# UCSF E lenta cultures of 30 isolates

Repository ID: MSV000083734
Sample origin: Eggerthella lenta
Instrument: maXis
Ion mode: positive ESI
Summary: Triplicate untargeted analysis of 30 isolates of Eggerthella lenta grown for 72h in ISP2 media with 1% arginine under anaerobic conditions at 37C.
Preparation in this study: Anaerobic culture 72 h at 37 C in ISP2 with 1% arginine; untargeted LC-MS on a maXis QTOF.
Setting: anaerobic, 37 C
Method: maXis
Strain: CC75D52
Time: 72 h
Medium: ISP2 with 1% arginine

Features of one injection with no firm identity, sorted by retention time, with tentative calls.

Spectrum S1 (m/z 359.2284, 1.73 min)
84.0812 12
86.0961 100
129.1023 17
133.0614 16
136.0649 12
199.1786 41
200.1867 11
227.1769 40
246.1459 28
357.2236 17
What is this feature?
Best ion formula, uncertain: C16H31N4O5+.
Peak formulas, by exact mass: 84.0812 = C5H10N+ | 86.0961 = C5H12N+ | 129.1023 = C6H13N2O+ | 133.0614 = C4H9N2O3+ | 227.1769 = C12H23N2O2+ | 246.1459 = C10H20N3O4+
Chance of each structure for C16H30N4O5 [M+H]+: Ile-Ile-Asn, CCC(C)C(N)C(=O)NC(C(=O)NC(CC(N)=O)C(=O)O)C(C)CC (0.14) | Ile-Leu-Asn, CCC(C)C(N)C(=O)NC(CC(C)C)C(=O)NC(CC(N)=O)C(=O)O (0.10) | Leu-Ile-Asn, CCC(C)C(NC(=O)C(N)CC(C)C)C(=O)NC(CC(N)=O)C(=O)O (0.08) | other (0.68)

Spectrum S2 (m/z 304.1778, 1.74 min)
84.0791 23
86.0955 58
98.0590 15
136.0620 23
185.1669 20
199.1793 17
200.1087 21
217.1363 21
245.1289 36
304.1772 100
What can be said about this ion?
The ion is C15H22N5O2+. A better scan would help confirm this.

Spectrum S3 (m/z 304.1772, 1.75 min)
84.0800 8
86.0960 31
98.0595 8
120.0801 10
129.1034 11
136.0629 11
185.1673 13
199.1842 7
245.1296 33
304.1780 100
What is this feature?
[M+H]+ of C15H21N5O2; a weak lead is N=C(N)NCCCC1NC(=O)C(Cc2ccccc2)NC1=O or something close to it. Class: Carboxylic acids and derivatives. A better scan would help confirm this.
Peak formulas, by exact mass: 84.0800 = C5H10N+ | 86.0960 = C5H12N+ | 98.0595 = C5H8NO+ | 120.0801 = C8H10N+ | 129.1034 = C6H13N2O+ | 136.0629 = C5H6N5+ | 245.1296 = C14H17N2O2+ (loss of CH5N3) | 304.1780 = C15H22N5O2+ precursor
Chance of each structure for C15H21N5O2 [M+H]+: N=C(N)NCCCC1NC(=O)C(Cc2ccccc2)NC1=O (0.69) | other (0.31)

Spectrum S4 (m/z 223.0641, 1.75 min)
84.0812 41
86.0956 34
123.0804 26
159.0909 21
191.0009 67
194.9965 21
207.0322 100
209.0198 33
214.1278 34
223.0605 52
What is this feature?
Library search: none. No confident formula. Fragments with one fitting formula: 84.0812 C5H10N+. Commonly read as 84.0812 (lysine or pipecolate immonium), though other structures fit.

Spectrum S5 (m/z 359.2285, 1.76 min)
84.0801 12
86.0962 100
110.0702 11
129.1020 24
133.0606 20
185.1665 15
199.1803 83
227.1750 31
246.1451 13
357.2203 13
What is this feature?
Likely formula C16H30N4O5 ([M+H]+, ion C16H31N4O5+). Class: Polypeptides. A better scan would help confirm this.
Peak formulas, by exact mass: 84.0801 = C5H10N+ | 86.0962 = C5H12N+ | 129.1020 = C6H13N2O+ | 133.0606 = C4H9N2O3+ | 199.1803 = C11H23N2O+ | 227.1750 = C12H23N2O2+ | 246.1451 = C10H20N3O4+
Chance of each structure for C16H30N4O5 [M+H]+: Ile-Leu-Asn, CCC(C)C(N)C(=O)NC(CC(C)C)C(=O)NC(CC(N)=O)C(=O)O (0.05) | Leu-Ile-Asn, CCC(C)C(NC(=O)C(N)CC(C)C)C(=O)NC(CC(N)=O)C(=O)O (0.04) | Leu-Leu-Asn, CC(C)CC(N)C(=O)NC(CC(C)C)C(=O)NC(CC(N)=O)C(=O)O (0.04) | Ile-Ile-Asn, CCC(C)C(N)C(=O)NC(C(=O)NC(CC(N)=O)C(=O)O)C(C)CC (0.03) | other (0.84)

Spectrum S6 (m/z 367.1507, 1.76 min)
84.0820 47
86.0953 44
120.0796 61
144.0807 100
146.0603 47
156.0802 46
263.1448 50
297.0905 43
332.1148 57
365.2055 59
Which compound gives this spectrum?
Best ion formula, uncertain: C17H23N2O7+. The call may need more than this one scan.

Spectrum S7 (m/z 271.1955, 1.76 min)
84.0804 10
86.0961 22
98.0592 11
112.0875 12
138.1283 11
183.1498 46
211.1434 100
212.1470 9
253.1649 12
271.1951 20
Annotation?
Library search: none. No confident formula. Fragments with one fitting formula: 138.1283 C9H16N+, 86.0961 C5H12N+, 84.0804 C5H10N+. Commonly read as 86.0961 (leucine or isoleucine immonium), though other structures fit.

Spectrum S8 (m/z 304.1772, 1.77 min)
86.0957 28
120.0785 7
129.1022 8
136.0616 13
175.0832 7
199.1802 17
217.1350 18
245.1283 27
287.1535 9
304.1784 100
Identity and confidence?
[M+H]+ of C15H21N5O2; a weak lead is N=C(N)NCCCC1NC(=O)C(Cc2ccccc2)NC1=O or something close to it. Class: Carboxylic acids and derivatives. A better scan would help confirm this.
Peak formulas, by exact mass: 86.0957 = C5H12N+ | 129.1022 = C6H13N2O+ | 136.0616 = C5H6N5+ | 217.1350 = C13H17N2O+ (loss of C2H5N3O) | 245.1283 = C14H17N2O2+ (loss of CH5N3) | 304.1784 = C15H22N5O2+ precursor
Chance of each structure for C15H21N5O2 [M+H]+: N=C(N)NCCCC1NC(=O)C(Cc2ccccc2)NC1=O (0.67) | other (0.33)

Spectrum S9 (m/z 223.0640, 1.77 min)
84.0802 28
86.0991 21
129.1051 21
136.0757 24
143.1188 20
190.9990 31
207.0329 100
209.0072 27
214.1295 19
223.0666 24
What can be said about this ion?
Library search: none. No confident formula. Fragments with one fitting formula: 84.0802 C5H10N+. Commonly read as 84.0802 (lysine or pipecolate immonium), though other structures fit.

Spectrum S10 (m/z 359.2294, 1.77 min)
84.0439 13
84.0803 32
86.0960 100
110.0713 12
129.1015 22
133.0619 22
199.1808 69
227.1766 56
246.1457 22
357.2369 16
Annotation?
Best ion formula, uncertain: C16H31N4O5+.
Peak formulas, by exact mass: 84.0439 = C4H6NO+ | 84.0803 = C5H10N+ | 86.0960 = C5H12N+ | 110.0713 = C5H8N3+ | 129.1015 = C6H13N2O+ | 133.0619 = C4H9N2O3+ | 199.1808 = C11H23N2O+ | 227.1766 = C12H23N2O2+ | 246.1457 = C10H20N3O4+
Chance of each structure for C16H30N4O5 [M+H]+: Ile-Ile-Asn, CCC(C)C(N)C(=O)NC(C(=O)NC(CC(N)=O)C(=O)O)C(C)CC (0.15) | Ile-Leu-Asn, CCC(C)C(N)C(=O)NC(CC(C)C)C(=O)NC(CC(N)=O)C(=O)O (0.13) | Leu-Ile-Asn, CCC(C)C(NC(=O)C(N)CC(C)C)C(=O)NC(CC(N)=O)C(=O)O (0.08) | Leu-Leu-Asn, CC(C)CC(N)C(=O)NC(CC(C)C)C(=O)NC(CC(N)=O)C(=O)O (0.03) | other (0.61)

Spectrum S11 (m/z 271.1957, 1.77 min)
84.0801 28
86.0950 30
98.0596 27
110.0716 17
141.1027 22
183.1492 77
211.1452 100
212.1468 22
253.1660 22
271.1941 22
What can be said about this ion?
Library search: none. No confident formula. Fragments with one fitting formula: 84.0801 C5H10N+. Commonly read as 84.0801 (lysine or pipecolate immonium), though other structures fit.

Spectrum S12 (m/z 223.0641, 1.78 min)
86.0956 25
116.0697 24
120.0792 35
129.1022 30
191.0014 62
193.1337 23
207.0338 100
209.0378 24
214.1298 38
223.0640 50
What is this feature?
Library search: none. No confident formula.

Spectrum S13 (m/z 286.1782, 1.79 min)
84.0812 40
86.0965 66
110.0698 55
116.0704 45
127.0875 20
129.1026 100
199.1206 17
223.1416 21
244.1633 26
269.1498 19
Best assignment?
Likely formula C13H23N3O4 ([M+H]+, ion C13H24N3O4+). A better scan would help confirm this.
Peak formulas, by exact mass: 84.0812 = C5H10N+ | 86.0965 = C5H12N+ | 116.0704 = C5H10NO2+ | 127.0875 = C6H11N2O+ | 129.1026 = C6H13N2O+ | 269.1498 = C13H21N2O4+ (loss of NH3)

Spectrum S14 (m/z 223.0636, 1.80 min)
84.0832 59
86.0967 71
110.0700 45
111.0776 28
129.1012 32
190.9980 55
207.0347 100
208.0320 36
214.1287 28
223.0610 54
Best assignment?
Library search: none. No confident formula.

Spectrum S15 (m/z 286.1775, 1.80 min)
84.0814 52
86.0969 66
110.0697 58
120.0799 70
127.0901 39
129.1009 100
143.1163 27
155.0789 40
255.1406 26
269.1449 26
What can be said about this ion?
The ion is C13H24N3O4+. A better scan would help confirm this.
